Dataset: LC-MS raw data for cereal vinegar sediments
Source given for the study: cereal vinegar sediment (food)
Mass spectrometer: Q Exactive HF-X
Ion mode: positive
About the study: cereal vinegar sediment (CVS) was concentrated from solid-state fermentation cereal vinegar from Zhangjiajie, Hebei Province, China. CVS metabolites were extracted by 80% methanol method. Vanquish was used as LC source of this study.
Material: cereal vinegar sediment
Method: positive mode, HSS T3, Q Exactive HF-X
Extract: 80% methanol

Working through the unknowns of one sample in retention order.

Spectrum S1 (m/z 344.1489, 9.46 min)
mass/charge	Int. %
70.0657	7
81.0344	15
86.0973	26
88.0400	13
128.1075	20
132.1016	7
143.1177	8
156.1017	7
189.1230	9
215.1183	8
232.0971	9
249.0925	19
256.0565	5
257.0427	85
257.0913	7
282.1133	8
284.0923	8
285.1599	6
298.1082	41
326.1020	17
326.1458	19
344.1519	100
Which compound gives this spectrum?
Tentative composition C19H22NO5+.
Peak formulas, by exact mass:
  344.1519 = precursor
  298.1082 = C17H16NO4+
  284.0923 = C16H14NO4+
  282.1133 = C17H16NO3+
  249.0925 = C17H13O2+
  232.0971 = C13H14NO3+
  156.1017 = C8H14NO2+
  132.1016 = C6H14NO2+
  128.1075 = C7H14NO+
  88.0400 = C3H6NO2+
  86.0973 = C5H12N+
  81.0344 = C5H5O+
  70.0657 = C4H8N+

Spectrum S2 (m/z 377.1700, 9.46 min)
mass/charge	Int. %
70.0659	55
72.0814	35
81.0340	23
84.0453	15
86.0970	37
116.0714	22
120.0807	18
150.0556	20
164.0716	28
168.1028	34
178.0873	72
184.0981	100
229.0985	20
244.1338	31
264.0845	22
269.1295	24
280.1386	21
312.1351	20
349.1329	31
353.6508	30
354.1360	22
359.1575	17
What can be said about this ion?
Ranked ion formulas (unconfirmed): C19H25N2O6+ (score 0.72, explains 70%). If right, neutral C19H24N2O6, [M+H]+. If C19H25N2O6+: assigned ions: 269.1295 C16H17N2O2+, 244.1338 C15H18NO2+, 229.0985 C13H13N2O2+, 184.0981 C9H14NO3+, 178.0873 C10H12NO2+, 168.1028 C9H14NO2+, 164.0716 C9H10NO2+, 150.0556 C8H8NO2+, 120.0807 C8H10N+, 116.0714 C5H10NO2+, 86.0970 C5H12N+, 84.0453 C4H6NO+, 81.0340 C5H5O+, 72.0814 C4H10N+, 70.0659 C4H8N+. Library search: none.

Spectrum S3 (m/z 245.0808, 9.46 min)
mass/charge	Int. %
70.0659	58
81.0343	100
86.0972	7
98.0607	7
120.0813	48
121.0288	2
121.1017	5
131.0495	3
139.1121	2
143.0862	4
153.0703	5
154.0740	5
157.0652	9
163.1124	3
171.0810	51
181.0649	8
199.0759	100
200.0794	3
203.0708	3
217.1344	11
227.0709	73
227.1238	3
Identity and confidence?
Losses from the precursor: H2O to 227.0709, CH2O2 to 199.0759, C2H2O3 to 171.0810. Small ions: 98.0607 C5H8NO+, 86.0972 C5H12N+, 81.0343 C5H5O+, 70.0659 C4H8N+. No formula scored well. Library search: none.

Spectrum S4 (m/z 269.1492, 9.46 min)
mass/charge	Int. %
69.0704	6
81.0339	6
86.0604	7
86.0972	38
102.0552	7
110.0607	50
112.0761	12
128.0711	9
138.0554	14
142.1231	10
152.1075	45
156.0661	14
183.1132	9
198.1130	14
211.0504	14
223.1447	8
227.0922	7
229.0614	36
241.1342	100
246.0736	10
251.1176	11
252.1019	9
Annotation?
Tentative composition C13H21N2O4+.
Peak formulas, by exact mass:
  223.1447 = C12H19N2O2+
  198.1130 = C10H16NO3+
  183.1132 = C9H15N2O2+
  156.0661 = C7H10NO3+
  152.1075 = C9H14NO+
  142.1231 = C8H16NO+
  138.0554 = C7H8NO2+
  128.0711 = C6H10NO2+
  112.0761 = C6H10NO+
  110.0607 = C6H8NO+
  102.0552 = C4H8NO2+
  86.0972 = C5H12N+
  86.0604 = C4H8NO+
  81.0339 = C5H5O+
  69.0704 = C5H9+

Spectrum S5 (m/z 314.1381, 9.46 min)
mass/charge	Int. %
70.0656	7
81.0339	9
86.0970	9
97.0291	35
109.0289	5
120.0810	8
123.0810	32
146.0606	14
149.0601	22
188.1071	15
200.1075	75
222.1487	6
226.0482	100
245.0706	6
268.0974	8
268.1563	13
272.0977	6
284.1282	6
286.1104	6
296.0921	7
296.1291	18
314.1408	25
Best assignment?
Likely formula C18H19NO4 ([M+H]+, ion C18H20NO4+).
Peak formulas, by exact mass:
  314.1408 = precursor
  296.1291 = C18H18NO3+
  268.0974 = C16H14NO3+
  200.1075 = C13H14NO+
  188.1071 = C12H14NO+
  149.0601 = C9H9O2+
  146.0606 = C9H8NO+
  123.0810 = C8H11O+
  120.0810 = C8H10N+
  109.0289 = C6H5O2+
  97.0291 = C5H5O2+
  86.0970 = C5H12N+
  81.0339 = C5H5O+
  70.0656 = C4H8N+

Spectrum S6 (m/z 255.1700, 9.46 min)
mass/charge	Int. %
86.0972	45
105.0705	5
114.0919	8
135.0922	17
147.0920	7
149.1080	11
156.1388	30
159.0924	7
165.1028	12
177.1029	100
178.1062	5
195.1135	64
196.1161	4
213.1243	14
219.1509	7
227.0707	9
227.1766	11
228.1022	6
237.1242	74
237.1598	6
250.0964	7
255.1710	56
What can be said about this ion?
Tentative composition C13H23N2O3+.
Peak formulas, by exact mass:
  255.1710 = precursor
  227.1766 = C12H23N2O2+
  219.1509 = C13H19N2O+
  213.1243 = C10H17N2O3+
  195.1135 = C10H15N2O2+
  177.1029 = C10H13N2O+
  165.1028 = C9H13N2O+
  159.0924 = C10H11N2+
  156.1388 = C9H18NO+
  149.1080 = C9H13N2+
  135.0922 = C8H11N2+
  114.0919 = C6H12NO+
  105.0705 = C8H9+
  86.0972 = C5H12N+

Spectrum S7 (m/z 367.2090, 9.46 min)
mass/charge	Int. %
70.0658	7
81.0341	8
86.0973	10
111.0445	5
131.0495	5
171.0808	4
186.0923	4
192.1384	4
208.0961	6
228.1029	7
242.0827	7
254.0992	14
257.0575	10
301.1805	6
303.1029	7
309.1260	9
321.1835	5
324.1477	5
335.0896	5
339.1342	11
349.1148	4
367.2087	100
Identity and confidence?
Small ions: 171.0808 C12H11O+, 111.0445 C6H7O2+, 86.0973 C5H12N+, 81.0341 C5H5O+, 70.0658 C4H8N+. No formula scored well. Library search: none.

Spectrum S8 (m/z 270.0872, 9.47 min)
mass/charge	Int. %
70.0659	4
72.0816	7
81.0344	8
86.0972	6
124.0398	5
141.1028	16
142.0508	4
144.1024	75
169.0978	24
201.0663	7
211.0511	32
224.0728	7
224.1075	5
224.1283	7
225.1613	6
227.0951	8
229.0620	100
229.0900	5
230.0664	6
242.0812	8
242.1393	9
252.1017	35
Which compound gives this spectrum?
Composition C14H12N3O3+; not identified further. Another ion of the same compound would help confirm this.

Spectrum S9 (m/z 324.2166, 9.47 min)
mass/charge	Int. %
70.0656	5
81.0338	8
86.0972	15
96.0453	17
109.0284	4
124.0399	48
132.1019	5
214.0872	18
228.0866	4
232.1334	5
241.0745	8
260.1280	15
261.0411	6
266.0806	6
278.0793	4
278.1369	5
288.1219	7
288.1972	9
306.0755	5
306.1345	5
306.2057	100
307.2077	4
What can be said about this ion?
Likely formula C18H29NO4 ([M+H]+, ion C18H30NO4+).

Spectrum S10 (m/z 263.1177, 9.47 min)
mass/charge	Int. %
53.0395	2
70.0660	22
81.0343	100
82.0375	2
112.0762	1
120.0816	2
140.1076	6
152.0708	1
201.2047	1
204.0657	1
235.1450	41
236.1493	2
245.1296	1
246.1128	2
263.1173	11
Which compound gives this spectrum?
Small ions: 140.1076 C8H14NO+, 81.0343 C5H5O+, 70.0660 C4H8N+. No formula scored well. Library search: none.

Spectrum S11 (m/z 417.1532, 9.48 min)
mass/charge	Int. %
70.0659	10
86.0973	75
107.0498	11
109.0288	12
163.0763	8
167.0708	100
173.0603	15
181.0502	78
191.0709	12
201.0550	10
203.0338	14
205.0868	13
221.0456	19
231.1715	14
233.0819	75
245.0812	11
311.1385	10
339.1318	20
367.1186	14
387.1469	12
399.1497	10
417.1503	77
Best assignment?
Small ions: 109.0288 C6H5O2+, 107.0498 C7H7O+, 86.0973 C5H12N+, 70.0659 C4H8N+. No formula scored well. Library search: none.

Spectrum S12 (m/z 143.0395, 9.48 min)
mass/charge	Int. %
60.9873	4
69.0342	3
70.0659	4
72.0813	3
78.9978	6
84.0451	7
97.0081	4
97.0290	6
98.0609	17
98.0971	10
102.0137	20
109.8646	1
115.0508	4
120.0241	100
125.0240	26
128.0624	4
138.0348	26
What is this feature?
Small ions: 98.0609 C5H8NO+, 84.0451 C4H6NO+. No formula scored well. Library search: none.

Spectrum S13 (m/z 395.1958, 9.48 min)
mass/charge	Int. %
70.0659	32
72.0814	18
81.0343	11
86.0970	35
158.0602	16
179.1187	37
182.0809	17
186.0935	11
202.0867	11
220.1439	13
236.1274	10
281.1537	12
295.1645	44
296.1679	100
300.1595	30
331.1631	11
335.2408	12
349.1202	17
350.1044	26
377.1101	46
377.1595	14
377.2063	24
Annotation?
Small ions: 86.0970 C5H12N+, 81.0343 C5H5O+, 72.0814 C4H10N+, 70.0659 C4H8N+. No formula scored well. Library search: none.

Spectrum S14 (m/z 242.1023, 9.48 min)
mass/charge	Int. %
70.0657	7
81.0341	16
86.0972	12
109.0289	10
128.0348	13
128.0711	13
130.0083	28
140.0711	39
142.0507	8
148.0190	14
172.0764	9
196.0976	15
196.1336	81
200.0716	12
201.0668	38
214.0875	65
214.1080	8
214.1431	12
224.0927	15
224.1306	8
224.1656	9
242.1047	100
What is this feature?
Tentative composition C11H16NO5+. The call may need more than this one scan.

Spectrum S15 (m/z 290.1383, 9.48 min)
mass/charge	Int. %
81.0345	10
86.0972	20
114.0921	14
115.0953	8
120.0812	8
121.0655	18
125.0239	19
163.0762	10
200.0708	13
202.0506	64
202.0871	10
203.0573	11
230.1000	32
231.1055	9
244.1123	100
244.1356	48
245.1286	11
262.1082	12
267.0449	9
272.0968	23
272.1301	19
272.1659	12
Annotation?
Composition C16H20NO4+; not identified further.

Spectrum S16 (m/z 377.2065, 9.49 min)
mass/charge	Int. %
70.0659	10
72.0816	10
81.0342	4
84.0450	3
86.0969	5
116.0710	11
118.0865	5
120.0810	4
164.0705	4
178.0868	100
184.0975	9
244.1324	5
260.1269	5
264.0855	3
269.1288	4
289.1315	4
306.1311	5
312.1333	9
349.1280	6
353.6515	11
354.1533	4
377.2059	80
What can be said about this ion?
Small ions: 118.0865 C5H12NO2+, 116.0710 C5H10NO2+, 86.0969 C5H12N+, 72.0816 C4H10N+, 70.0659 C4H8N+. Ranked ion formulas (unconfirmed): C20H29N2O5+ (score 0.30, explains 63%). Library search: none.

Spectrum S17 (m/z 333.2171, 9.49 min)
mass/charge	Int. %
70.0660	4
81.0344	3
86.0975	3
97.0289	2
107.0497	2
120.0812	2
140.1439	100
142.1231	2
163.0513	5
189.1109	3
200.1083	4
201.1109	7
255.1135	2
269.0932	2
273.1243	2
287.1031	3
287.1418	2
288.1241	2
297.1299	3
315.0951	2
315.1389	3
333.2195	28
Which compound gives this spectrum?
Tentative composition C19H29N2O3+.
Peak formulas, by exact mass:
  333.2195 = precursor
  163.0513 = C8H7N2O2+
  140.1439 = C9H18N+

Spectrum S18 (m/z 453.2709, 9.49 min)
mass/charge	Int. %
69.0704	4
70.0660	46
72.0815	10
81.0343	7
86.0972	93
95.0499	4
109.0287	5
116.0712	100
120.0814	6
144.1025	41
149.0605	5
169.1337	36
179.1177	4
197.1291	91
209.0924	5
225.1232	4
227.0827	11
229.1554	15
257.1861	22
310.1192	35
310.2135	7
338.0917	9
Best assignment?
Likely formula C22H36N4O6 ([M+H]+, ion C22H37N4O6+).
Peak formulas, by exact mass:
  310.2135 = C16H28N3O3+
  229.1554 = C11H21N2O3+
  227.0827 = C13H11N2O2+
  209.0924 = C10H13N2O3+
  197.1291 = C10H17N2O2+
  169.1337 = C9H17N2O+
  149.0605 = C9H9O2+
  144.1025 = C7H14NO2+
  120.0814 = C8H10N+
  116.0712 = C5H10NO2+
  109.0287 = C6H5O2+
  86.0972 = C5H12N+
  81.0343 = C5H5O+
  72.0815 = C4H10N+
  70.0660 = C4H8N+
  69.0704 = C5H9+

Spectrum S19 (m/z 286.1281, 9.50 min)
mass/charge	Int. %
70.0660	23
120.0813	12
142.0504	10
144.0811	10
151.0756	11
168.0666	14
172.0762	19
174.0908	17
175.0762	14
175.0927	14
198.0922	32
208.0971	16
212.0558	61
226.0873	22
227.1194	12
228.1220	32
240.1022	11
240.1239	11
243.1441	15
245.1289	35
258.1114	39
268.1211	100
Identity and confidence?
Tentative composition C13H20NO6+.

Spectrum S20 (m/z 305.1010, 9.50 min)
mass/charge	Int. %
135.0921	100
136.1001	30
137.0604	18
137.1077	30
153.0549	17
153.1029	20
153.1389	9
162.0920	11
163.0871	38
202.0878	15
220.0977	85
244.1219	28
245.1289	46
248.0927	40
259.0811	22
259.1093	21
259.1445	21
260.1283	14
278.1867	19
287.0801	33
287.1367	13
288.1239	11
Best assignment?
Small ions: 153.1389 C9H17N2+, 153.1029 C8H13N2O+, 153.0549 C8H9O3+, 137.1077 C8H13N2+, 137.0604 C8H9O2+, 135.0921 C8H11N2+. No formula scored well. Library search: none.

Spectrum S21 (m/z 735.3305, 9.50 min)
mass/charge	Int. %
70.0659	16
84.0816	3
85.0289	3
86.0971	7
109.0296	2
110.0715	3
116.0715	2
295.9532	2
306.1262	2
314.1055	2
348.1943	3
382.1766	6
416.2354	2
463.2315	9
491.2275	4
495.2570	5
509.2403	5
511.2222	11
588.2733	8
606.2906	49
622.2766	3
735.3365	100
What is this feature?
Losses from the precursor: C5H7NO3 to 606.2906. Small ions: 110.0715 C5H8N3+, 86.0971 C5H12N+, 85.0289 C4H5O2+, 84.0816 C5H10N+, 70.0659 C4H8N+. No formula scored well. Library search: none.

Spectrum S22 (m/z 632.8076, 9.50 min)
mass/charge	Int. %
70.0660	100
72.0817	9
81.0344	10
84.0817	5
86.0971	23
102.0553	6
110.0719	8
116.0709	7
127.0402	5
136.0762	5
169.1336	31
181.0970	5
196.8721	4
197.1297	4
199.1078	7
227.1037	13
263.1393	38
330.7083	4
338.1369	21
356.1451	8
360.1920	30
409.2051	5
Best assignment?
Small ions: 116.0709 C5H10NO2+, 110.0719 C5H8N3+, 102.0553 C4H8NO2+, 86.0971 C5H12N+, 81.0344 C5H5O+, 70.0660 C4H8N+. No formula scored well. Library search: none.
